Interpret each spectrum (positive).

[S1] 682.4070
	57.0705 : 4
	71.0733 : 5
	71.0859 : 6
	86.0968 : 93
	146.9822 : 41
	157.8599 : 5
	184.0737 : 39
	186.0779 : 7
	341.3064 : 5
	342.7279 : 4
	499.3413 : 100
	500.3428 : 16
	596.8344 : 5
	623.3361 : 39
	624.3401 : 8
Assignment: Likely formula C34H62NO9P ([M+Na]+, ion C34H62NNaO9P+). Likely class: Glycerophospholipids. Confidence 0.90. Elutes at 426 s.
Peaks: 57.0705 = C4H9+; 71.0859 = C5H11+; 86.0968 = C5H12N+; 146.9822 = C2H5NaO4P+; 341.3064 = C21H41O3+

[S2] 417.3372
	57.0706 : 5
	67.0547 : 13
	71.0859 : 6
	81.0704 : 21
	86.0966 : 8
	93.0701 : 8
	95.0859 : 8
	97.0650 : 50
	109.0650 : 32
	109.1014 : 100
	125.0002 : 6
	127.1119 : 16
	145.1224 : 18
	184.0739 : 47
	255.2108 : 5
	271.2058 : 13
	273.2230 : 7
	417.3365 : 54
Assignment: Fragments with one fitting formula: 145.1224 C8H17O2+, 127.1119 C8H15O+, 109.1014 C8H13+, 109.0650 C7H9O+, 97.0650 C6H9O+, 95.0859 C7H11+, 93.0701 C7H9+, 86.0966 C5H12N+, 81.0704 C6H9+, 71.0859 C5H11+, 67.0547 C5H7+, 57.0706 C4H9+. Elutes at 426 s.

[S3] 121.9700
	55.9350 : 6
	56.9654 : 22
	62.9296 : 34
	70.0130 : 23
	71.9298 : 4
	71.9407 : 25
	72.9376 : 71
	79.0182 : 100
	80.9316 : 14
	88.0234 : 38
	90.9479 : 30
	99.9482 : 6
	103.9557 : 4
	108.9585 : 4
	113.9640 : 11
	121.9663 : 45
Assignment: Likely inorganic or metal-containing ion. Confidence 0.80. Elutes at 426 s.

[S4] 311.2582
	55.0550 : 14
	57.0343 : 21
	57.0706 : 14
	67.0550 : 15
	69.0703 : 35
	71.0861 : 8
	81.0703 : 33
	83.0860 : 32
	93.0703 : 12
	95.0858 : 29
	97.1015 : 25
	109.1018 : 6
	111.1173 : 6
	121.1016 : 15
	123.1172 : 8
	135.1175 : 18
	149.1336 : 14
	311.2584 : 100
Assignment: Likely formula C19H36O4 ([M+H-H2O]+, ion C19H35O3+). Confidence 0.88. Elutes at 426 s.
Peaks: 55.0550 = C4H7+; 57.0343 = C3H5O+; 57.0706 = C4H9+; 67.0550 = C5H7+; 69.0703 = C5H9+; 71.0861 = C5H11+; 81.0703 = C6H9+; 83.0860 = C6H11+; 93.0703 = C7H9+; 95.0858 = C7H11+; 97.1015 = C7H13+; 109.1018 = C8H13+; 111.1173 = C8H15+; 121.1016 = C9H13+; 123.1172 = C9H15+; 135.1175 = C10H15+; 149.1336 = C11H17+; 311.2584 = precursor

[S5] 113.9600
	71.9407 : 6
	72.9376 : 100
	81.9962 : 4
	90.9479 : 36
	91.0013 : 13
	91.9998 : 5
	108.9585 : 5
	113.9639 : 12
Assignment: Likely inorganic or metal-containing ion. Confidence 0.80. Elutes at 430 s.

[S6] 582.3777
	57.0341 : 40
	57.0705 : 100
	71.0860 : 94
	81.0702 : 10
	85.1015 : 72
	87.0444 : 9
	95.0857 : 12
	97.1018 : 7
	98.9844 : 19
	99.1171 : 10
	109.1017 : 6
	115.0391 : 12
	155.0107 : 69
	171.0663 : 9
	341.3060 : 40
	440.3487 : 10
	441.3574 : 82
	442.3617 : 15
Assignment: Formula candidates: C28H57NO9P+ 0.71. If right, neutral C28H56NO9P, [M+H]+. Under C28H57NO9P+: assigned ions: 441.3574 C26H49O5+, 341.3060 C21H41O3+, 171.0663 C8H11O4+, 155.0107 C3H8O5P+, 115.0391 C5H7O3+, 109.1017 C8H13+, 99.1171 C7H15+, 98.9844 H4O4P+, 97.1018 C7H13+, 95.0857 C7H11+, 87.0444 C4H7O2+, 85.1015 C6H13+, 81.0702 C6H9+, 71.0860 C5H11+, 57.0705 C4H9+, 57.0341 C3H5O+. Neutral losses: C2H8NO4P to 441.3574. Elutes at 430 s.

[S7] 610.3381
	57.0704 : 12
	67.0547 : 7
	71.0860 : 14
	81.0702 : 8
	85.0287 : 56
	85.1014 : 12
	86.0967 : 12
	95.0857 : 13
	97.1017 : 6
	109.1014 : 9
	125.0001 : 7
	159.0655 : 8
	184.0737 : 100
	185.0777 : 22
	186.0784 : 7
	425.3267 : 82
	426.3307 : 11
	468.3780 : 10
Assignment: A weak lead: PS 22:1;O, C28H52NO11P, [M+H]+. Confidence 0.83. Elutes at 432 s.
Peaks: 57.0704 = C4H9+; 67.0547 = C5H7+; 71.0860 = C5H11+; 81.0702 = C6H9+; 85.0287 = C4H5O2+; 85.1014 = C6H13+; 86.0967 = C5H12N+; 95.0857 = C7H11+; 97.1017 = C7H13+; 109.1014 = C8H13+; 125.0001 = C2H6O4P+; 159.0655 = C7H11O4+; 184.0737 = C5H15NO4P+; 425.3267 = C25H45O5+

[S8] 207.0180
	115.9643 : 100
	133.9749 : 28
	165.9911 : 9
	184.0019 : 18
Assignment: Likely inorganic or metal-containing ion. Confidence 0.80. Elutes at 433 s.

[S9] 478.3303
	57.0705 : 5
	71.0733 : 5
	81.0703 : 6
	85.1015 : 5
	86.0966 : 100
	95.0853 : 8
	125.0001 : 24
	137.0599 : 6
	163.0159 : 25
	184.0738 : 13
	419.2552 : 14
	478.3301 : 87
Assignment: A weak lead: LPC 16:0, C24H50NO7P, [M+H-H2O]+. Confidence 0.69. Elutes at 433 s.
Peaks: 57.0705 = C4H9+; 81.0703 = C6H9+; 85.1015 = C6H13+; 86.0966 = C5H12N+; 95.0853 = C7H11+; 125.0001 = C2H6O4P+; 137.0599 = C8H9O2+; 163.0159 = C5H8O4P+; 184.0738 = C5H15NO4P+; 419.2552 = C21H40O6P+; 478.3301 = precursor

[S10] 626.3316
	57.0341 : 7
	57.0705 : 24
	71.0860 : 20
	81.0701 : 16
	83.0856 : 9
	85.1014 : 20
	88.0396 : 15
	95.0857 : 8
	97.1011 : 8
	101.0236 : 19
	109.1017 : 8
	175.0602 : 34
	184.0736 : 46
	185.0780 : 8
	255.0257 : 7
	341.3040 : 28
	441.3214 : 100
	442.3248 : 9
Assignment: Tentative composition C28H53NO12P+. Confidence 0.62. Elutes at 433 s.
Peaks: 57.0341 = C3H5O+; 57.0705 = C4H9+; 71.0860 = C5H11+; 81.0701 = C6H9+; 83.0856 = C6H11+; 85.1014 = C6H13+; 88.0396 = C3H6NO2+; 95.0857 = C7H11+; 97.1011 = C7H13+; 101.0236 = C4H5O3+; 109.1017 = C8H13+; 175.0602 = C7H11O5+; 184.0736 = C5H15NO4P+; 441.3214 = C25H45O6+

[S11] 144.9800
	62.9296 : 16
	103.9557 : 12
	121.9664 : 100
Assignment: Likely inorganic or metal-containing ion. This scan alone may not settle the call. Confidence 0.77. Elutes at 434 s.

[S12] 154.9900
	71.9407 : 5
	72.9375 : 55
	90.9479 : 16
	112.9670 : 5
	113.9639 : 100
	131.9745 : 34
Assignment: Likely inorganic or metal-containing ion. Confidence 0.80. Elutes at 434 s.

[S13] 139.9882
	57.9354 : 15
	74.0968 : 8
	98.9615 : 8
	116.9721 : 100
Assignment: Likely inorganic or metal-containing ion. This scan alone may not settle the call. Confidence 0.78. Elutes at 435 s.

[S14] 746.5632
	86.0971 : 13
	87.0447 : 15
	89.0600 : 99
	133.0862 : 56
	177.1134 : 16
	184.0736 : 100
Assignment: Fragments with one fitting formula: 133.0862 C6H13O3+, 89.0600 C4H9O2+, 87.0447 C4H7O2+, 86.0971 C5H12N+. Possible markers: 133.0862 (polyethylene glycol unit), 89.0600 (polyethylene glycol unit). Elutes at 435 s.

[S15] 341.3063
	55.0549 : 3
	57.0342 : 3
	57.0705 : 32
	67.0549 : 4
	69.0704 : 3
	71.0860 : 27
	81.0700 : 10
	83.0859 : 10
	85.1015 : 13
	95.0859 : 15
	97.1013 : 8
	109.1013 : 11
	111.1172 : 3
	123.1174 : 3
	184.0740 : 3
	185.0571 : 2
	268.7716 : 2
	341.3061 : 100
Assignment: Likely the lipid MG 18:0 (C21H42O4, [M+H-H2O]+). Confidence 0.80. Elutes at 436 s.
Peaks: 55.0549 = C4H7+; 57.0342 = C3H5O+; 57.0705 = C4H9+; 67.0549 = C5H7+; 69.0704 = C5H9+; 71.0860 = C5H11+; 81.0700 = C6H9+; 83.0859 = C6H11+; 85.1015 = C6H13+; 95.0859 = C7H11+; 97.1013 = C7H13+; 109.1013 = C8H13+; 111.1172 = C8H15+; 123.1174 = C9H15+; 341.3061 = precursor

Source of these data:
Species: Mus musculus
MS platform: Q Exactive
Sex: female
Extract: methanol-water (1:1)
Method: C18 reverse phase, positive ESI, Q Exactive
Material: ovary
Dataset: ABX 3D Mouse Plates 17-21
Tags: Antibiotics, mouse models
